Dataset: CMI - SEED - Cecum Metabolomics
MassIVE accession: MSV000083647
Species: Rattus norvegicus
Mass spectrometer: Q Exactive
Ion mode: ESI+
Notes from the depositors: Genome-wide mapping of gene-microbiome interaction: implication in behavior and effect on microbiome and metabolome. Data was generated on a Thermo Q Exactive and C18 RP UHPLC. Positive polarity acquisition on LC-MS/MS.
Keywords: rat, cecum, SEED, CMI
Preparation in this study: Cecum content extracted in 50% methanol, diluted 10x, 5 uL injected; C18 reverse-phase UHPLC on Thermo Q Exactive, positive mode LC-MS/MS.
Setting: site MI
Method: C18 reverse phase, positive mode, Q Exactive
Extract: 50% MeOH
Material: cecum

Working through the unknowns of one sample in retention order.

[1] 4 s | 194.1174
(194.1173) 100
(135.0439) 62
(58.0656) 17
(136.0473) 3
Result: Precursor loses C3H9N to 135.0439. Peaks explained: 135.0439 C8H7O2+, 58.0656 C3H8N+. [M]+ of C11H16NO2; best candidate, uncertain: (4-carboxyphenyl)methyl-trimethylazanium, C[N+](C)(C)Cc1ccc(C(=O)O)cc1.
Structure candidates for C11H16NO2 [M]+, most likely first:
(4-carboxyphenyl)methyl-trimethylazanium, C[N+](C)(C)Cc1ccc(C(=O)O)cc1, p=58%
(3-carboxyphenyl)methyl-trimethylazanium, C[N+](C)(C)Cc1cccc(C(=O)O)c1, p=6%
none of these, p=36%

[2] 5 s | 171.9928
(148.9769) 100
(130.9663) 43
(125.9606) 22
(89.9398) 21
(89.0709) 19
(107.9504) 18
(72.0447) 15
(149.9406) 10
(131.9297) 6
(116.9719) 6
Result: Reads as inorganic or metal-containing ion.

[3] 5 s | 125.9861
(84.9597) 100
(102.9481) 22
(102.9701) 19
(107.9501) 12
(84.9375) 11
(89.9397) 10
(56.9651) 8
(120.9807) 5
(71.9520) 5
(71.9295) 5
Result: Reads as inorganic or metal-containing ion.

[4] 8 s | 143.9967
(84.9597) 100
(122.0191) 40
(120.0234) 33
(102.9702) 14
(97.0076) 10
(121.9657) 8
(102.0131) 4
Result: Reads as inorganic or metal-containing ion. A better scan would help confirm this.

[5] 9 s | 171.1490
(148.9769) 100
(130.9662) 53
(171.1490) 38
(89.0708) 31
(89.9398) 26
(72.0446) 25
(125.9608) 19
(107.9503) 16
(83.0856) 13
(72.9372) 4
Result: Main product ions: 89.0708 C3H9N2O+, 83.0856 C6H11+, 72.0446 C3H6NO+. Tentative composition C9H19N2O+. Much of the strong signal is not assigned to this ion.

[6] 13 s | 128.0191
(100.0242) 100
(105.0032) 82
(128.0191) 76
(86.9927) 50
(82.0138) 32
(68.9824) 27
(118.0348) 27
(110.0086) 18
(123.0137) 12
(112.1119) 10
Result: Likely magnesium adduct ion: MgC3H6NO3+.

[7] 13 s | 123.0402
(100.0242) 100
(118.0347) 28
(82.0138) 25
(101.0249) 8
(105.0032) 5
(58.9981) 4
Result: Likely magnesium adduct ion: MgC4H7N2O+.

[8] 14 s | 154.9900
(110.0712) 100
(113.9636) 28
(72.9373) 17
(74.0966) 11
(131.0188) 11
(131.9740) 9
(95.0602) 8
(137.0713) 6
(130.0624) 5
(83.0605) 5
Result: Reads as inorganic or metal-containing ion. A better scan would help confirm this.

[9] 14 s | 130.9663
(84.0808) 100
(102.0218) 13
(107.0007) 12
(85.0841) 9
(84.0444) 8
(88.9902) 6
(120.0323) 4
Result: Likely iron adduct ion: FeC2H5NO2+. A better scan would help confirm this.

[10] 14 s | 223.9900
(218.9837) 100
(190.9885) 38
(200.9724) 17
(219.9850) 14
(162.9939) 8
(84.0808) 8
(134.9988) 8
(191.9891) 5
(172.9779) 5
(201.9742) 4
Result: Reads as metal adduct ion.

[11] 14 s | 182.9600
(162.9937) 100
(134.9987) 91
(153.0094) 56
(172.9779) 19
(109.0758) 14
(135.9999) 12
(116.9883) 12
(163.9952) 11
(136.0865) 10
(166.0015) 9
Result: Likely calcium adduct ion: CaC6H2NO2Na+.

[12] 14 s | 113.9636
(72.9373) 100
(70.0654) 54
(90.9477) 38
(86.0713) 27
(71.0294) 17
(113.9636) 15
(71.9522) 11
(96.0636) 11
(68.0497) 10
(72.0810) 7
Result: Likely iron adduct ion: FeC2H4NO+.

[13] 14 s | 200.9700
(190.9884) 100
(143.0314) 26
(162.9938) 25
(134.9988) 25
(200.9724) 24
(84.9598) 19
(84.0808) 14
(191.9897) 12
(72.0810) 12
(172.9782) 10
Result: Formula: undetermined. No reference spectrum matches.

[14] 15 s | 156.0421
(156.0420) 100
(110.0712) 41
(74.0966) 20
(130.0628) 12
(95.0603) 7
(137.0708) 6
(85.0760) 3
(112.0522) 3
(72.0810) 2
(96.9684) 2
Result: Reads as inorganic or metal-containing ion. A better scan would help confirm this.

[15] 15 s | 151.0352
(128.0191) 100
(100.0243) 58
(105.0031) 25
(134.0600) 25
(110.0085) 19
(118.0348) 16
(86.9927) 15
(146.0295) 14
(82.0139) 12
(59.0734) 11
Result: Likely magnesium adduct ion: MgC5H7N2O2+.

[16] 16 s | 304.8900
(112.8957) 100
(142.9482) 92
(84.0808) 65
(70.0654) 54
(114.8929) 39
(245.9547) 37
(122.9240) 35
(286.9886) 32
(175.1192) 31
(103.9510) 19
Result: Reads as inorganic or metal-containing ion. A better scan would help confirm this.

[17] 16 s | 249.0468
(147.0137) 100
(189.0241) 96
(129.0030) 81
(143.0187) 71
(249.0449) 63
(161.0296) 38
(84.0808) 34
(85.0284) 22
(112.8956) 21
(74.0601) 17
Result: Low-mass fragments fit 85.0284 C4H5O2+, 74.0601 C3H8NO+. Formula: undetermined. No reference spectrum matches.

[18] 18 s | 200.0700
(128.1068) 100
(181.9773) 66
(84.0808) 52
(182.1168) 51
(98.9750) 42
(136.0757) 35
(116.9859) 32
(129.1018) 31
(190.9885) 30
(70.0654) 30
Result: Low-mass fragments fit 136.0757 C8H10NO+, 70.0654 C4H8N+. Commonly read as 136.0757 (tyrosine immonium), 70.0654 (proline immonium), though other structures fit. Formula: undetermined. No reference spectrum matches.

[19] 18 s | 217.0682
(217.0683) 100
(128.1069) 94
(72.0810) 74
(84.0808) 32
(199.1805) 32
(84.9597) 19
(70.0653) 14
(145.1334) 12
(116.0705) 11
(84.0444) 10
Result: Low-mass fragments fit 84.0444 C4H6NO+, 70.0653 C4H8N+. Formula: undetermined. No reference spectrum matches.

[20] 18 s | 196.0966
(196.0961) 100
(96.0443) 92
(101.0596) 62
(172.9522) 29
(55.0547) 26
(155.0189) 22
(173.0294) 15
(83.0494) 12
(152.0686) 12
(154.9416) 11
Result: The ion is C10H14NO3+. A better scan would help confirm this.

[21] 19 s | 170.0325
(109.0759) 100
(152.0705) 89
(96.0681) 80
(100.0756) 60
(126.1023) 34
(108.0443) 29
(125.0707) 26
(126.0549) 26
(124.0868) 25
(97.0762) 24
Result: Tentative composition C4H9KN3O2+. This ion alone may not settle the call. Much of the strong signal is not assigned to this ion.

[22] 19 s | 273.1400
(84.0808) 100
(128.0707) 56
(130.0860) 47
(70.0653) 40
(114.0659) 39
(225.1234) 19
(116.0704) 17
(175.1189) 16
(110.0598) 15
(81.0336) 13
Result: Low-mass fragments fit 130.0860 C6H12NO2+, 128.0707 C6H10NO2+, 70.0653 C4H8N+. Commonly read as 70.0653 (proline immonium), though other structures fit. Tentative formulas, best first: C7H21N4O7+ (89% of fragment height). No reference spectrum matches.

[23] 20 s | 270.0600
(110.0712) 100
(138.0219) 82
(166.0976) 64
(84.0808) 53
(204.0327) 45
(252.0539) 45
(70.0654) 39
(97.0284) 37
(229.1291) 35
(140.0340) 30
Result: Low-mass fragments fit 97.0284 C5H5O2+, 84.0808 C5H10N+, 70.0654 C4H8N+. Commonly read as 84.0808 (lysine or pipecolate immonium), 70.0654 (proline immonium), though other structures fit. Formula: undetermined. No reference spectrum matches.

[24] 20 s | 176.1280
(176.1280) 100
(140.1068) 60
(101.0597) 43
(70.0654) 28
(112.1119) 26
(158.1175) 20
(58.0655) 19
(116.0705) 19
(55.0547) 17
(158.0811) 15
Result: Precursor loses H2O to 158.1175, 2 H2O to 140.1068, CH2O2 + H2O to 112.1119. Peaks explained: 158.1175 C8H16NO2+, 140.1068 C8H14NO+, 112.1119 C7H14N+, 101.0597 C5H9O2+, 70.0654 C4H8N+, 58.0655 C3H8N+. [M+H]+ of C8H17NO3; best candidate, uncertain: 5-(2-hydroxypropylamino)pentanoic acid, CC(O)CNCCCCC(=O)O.
Structure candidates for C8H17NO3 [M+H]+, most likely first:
5-(2-hydroxypropylamino)pentanoic acid, CC(O)CNCCCCC(=O)O, p=61%
5-(3-hydroxypropylamino)pentanoic acid, O=C(O)CCCCNCCCO, p=9%
none of these, p=30%

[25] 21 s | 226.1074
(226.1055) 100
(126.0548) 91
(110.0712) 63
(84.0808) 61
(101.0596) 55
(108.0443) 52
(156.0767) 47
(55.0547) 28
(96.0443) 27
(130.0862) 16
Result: Low-mass fragments fit 126.0548 C6H8NO2+, 110.0712 C5H8N3+, 84.0808 C5H10N+. Commonly read as 110.0712 (histidine immonium), 84.0808 (lysine or pipecolate immonium), though other structures fit. Formula: undetermined. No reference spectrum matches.

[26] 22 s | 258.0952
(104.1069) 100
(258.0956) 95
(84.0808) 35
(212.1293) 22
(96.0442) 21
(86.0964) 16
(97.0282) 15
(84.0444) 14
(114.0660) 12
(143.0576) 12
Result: Low-mass fragments fit 104.1069 C5H14NO+, 96.0442 C5H6NO+, 84.0808 C5H10N+. Commonly read as 104.1069 (choline), 84.0808 (lysine or pipecolate immonium), though other structures fit. Tentative formulas, best first: C15H16NOS+ (52% of fragment height). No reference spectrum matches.

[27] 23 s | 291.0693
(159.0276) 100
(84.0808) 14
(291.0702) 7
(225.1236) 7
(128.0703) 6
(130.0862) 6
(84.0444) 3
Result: Precursor loses C5H8O4 to 159.0276. [M+Na]+ of C10H12N4O5, probably Inosine, O=c1nc[nH]c2c1ncn2C1OC(CO)C(O)C1O.
Structure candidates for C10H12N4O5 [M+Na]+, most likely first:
Inosine, O=c1nc[nH]c2c1ncn2C1OC(CO)C(O)C1O, p=78%
none of these, p=22%

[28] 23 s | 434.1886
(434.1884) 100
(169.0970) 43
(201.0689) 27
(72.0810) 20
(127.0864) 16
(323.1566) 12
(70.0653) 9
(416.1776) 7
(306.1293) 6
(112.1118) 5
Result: Precursor loses H2O to 416.1776. Fragments: 169.0970 C8H13N2O2+, 72.0810 C4H10N+. Likely formula C17H31N5O4S2 ([M+H]+, ion C17H32N5O4S2+). Likely class: Carboxylic acids and derivatives.

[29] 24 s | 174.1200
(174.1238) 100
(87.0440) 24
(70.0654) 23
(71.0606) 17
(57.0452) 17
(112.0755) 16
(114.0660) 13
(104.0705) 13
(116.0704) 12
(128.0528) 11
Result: Formula: undetermined. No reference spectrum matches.

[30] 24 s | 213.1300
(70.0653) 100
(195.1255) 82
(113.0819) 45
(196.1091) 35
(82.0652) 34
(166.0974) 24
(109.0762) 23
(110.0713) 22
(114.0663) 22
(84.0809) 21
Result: Formula: undetermined. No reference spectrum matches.
